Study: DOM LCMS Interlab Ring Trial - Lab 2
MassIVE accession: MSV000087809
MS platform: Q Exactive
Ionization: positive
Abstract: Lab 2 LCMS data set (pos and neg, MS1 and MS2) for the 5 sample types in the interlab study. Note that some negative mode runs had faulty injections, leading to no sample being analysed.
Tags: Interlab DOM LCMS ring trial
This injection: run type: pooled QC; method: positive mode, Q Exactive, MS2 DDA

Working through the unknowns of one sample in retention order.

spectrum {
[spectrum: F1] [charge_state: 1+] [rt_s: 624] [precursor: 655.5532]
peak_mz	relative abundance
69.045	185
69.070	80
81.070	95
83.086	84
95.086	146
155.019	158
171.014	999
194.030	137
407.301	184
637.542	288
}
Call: Neutral losses: H2O to 637.542. Small ions: 95.086 C7H11+, 83.086 C6H11+, 81.070 C6H9+, 69.070 C5H9+, 69.045 C3H5N2+. Formula: undetermined. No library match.

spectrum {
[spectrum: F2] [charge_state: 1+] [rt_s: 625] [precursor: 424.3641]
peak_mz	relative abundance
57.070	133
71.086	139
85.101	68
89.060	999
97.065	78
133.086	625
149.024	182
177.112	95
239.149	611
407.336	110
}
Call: [M+NH4]+ of C22H46O6; probably Laureth-5, CCCCCCCCCCCCOCCOCCOCCOCCOCCO or a near isomer. (p = 0.77).
Possible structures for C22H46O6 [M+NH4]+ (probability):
Laureth-5, CCCCCCCCCCCCOCCOCCOCCOCCOCCO, p=0.77
not listed, p=0.23
Assigned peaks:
57.070 C4H9+
71.086 C5H11+
85.101 C6H13+
97.065 C6H9O+
239.149 C10H23O6+
407.336 C22H47O6+

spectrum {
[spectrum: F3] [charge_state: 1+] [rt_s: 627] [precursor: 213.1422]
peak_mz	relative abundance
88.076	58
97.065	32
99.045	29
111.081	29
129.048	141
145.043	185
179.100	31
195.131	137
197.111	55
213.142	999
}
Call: Neutral losses: H2O to 195.131. Formula: undetermined. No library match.

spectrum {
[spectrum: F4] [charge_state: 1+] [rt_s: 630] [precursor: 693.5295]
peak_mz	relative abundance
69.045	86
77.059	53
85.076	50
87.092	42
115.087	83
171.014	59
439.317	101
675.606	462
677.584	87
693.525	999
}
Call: Small ions: 115.087 C5H11N2O+, 87.092 C4H11N2+, 85.076 C4H9N2+, 69.045 C3H5N2+. Formula: undetermined. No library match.

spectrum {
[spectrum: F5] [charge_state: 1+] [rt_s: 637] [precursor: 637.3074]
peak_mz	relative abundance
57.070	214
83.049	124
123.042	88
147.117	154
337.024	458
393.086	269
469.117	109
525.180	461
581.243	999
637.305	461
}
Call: Tentatively CC(C)(C)c1ccc(OP2(=O)OCC3(CO2)COP(=O)(Oc2ccc(C(C)(C)C)cc2C(C)(C)C)OC3)c(C(C)(C)C)c1 (C33H50O8P2, [M+H]+). (p = 0.63).
Possible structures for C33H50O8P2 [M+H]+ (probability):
CC(C)(C)c1ccc(OP2(=O)OCC3(CO2)COP(=O)(Oc2ccc(C(C)(C)C)cc2C(C)(C)C)OC3)c(C(C)(C)C)c1, p=0.63
not listed, p=0.37
Assigned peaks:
57.070 C4H9+
83.049 C5H7O+
147.117 C11H15+
337.024 C11H15O8P2+
393.086 C15H23O8P2+
469.117 C21H27O8P2+
525.180 C25H35O8P2+
581.243 C29H43O8P2+
637.305 precursor

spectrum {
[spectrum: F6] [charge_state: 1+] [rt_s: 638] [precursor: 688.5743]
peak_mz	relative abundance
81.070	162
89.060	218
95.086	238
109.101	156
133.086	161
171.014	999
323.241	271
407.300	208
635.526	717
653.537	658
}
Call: Neutral losses: H2O + NH3 to 653.537. Small ions: 133.086 C6H13O3+, 109.101 C8H13+, 95.086 C7H11+, 89.060 C4H9O2+, 81.070 C6H9+. Formula: undetermined. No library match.

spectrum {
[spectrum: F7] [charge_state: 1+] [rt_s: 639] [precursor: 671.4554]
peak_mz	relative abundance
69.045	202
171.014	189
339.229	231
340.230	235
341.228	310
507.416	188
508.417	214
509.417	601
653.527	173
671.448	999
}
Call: Small ions: 69.045 C3H5N2+. Formula: undetermined. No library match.

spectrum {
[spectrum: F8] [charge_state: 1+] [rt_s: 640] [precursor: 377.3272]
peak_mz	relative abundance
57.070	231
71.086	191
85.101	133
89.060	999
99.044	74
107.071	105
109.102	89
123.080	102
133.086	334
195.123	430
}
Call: Tentatively 2-[2-[2-(2-tridecoxyethoxy)ethoxy]ethoxy]ethanol, CCCCCCCCCCCCCOCCOCCOCCOCCO or a related isomer (C21H44O5, [M+H]+). (p = 0.58).
Possible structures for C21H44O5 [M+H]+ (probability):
2-[2-[2-(2-tridecoxyethoxy)ethoxy]ethoxy]ethanol, CCCCCCCCCCCCCOCCOCCOCCOCCO, p=0.58
not listed, p=0.42
Assigned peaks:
57.070 C4H9+
71.086 C5H11+
85.101 C6H13+
99.044 C5H7O2+
107.071 C4H11O3+
109.102 C8H13+
123.080 C8H11O+
195.123 C8H19O5+

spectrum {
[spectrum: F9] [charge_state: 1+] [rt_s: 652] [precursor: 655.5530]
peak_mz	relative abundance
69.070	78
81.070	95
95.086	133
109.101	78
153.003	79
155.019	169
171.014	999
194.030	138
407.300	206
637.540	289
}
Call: Small ions: 109.101 C8H13+, 95.086 C7H11+, 81.070 C6H9+, 69.070 C5H9+. Formula: undetermined. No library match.

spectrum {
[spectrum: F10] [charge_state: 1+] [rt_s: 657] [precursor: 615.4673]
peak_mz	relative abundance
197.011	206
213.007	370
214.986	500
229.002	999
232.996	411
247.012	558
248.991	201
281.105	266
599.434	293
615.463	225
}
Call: Formula: undetermined. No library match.

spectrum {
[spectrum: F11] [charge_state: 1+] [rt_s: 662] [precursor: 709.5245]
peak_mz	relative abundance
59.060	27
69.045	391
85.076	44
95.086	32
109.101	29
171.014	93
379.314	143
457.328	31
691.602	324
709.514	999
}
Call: Small ions: 109.101 C8H13+, 95.086 C7H11+, 85.076 C4H9N2+, 69.045 C3H5N2+, 59.060 C2H7N2+. Formula: undetermined. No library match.

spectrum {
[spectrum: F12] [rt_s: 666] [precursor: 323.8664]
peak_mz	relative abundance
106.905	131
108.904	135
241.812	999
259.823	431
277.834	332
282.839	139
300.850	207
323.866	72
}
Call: Likely inorganic or metal-containing ion. (p = 0.80)

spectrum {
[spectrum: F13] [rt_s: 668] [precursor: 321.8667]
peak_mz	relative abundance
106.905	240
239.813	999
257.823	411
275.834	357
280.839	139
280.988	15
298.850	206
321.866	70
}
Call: Likely inorganic or metal-containing ion. (p = 0.80)

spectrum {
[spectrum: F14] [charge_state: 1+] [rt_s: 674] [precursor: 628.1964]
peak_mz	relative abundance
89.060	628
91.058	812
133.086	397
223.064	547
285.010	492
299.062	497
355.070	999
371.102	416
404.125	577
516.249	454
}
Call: Small ions: 89.060 C4H9O2+. Formula: undetermined. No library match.

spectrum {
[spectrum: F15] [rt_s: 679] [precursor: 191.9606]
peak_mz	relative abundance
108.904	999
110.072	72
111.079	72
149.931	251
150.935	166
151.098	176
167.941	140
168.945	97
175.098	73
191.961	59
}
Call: Formula: undetermined. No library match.
